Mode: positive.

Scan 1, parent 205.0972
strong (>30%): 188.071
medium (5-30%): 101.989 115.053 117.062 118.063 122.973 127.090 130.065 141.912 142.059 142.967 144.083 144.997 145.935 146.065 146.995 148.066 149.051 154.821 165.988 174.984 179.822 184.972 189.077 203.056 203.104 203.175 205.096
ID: Ion formula C11H13N2O2+; adduct and structure open. Retention 1.2 min.

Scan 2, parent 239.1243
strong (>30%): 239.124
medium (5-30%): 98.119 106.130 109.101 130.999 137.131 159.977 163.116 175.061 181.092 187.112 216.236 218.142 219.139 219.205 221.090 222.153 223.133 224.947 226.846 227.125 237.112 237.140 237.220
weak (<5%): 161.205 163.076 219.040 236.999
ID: Ion formula probably C11H20NaO4+. This ion alone may not settle the call. Retention 4.5 min.

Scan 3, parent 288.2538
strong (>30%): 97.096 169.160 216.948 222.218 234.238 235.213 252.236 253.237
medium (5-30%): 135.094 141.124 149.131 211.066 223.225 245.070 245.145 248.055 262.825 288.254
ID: Ion formula probably C16H34NO3+. A better scan would help confirm this. Retention 4.6 min.

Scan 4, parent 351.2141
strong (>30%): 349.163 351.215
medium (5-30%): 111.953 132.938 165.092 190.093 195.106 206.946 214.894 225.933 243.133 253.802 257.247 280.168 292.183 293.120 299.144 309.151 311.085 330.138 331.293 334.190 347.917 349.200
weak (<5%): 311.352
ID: Ion formula probably C18H32NaO5+. The call may need more than this one scan. Some main peaks are unassigned, so the spectrum may be mixed. Retention 4.6 min.

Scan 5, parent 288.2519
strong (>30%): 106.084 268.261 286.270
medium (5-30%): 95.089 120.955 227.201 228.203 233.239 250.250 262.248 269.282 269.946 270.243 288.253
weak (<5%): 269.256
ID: Ion formula probably C16H34NO3+. Some main peaks are unassigned, so the spectrum may be mixed. Retention 5.4 min.

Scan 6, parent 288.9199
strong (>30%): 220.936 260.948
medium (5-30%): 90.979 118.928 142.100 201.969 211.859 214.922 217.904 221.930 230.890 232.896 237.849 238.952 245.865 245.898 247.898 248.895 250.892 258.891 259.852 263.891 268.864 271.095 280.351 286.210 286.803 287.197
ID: Likely inorganic or metal-containing ion. (p = 0.65). Retention 10.0 min.

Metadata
Organism: Homo sapiens
MS platform: maXis
Preparation in this study: Skin swabs extracted in 50% ethanol, analysed by LC-MS/MS on a Bruker maXis qTOF.
Material: facial skin swab
Time: day 2
Data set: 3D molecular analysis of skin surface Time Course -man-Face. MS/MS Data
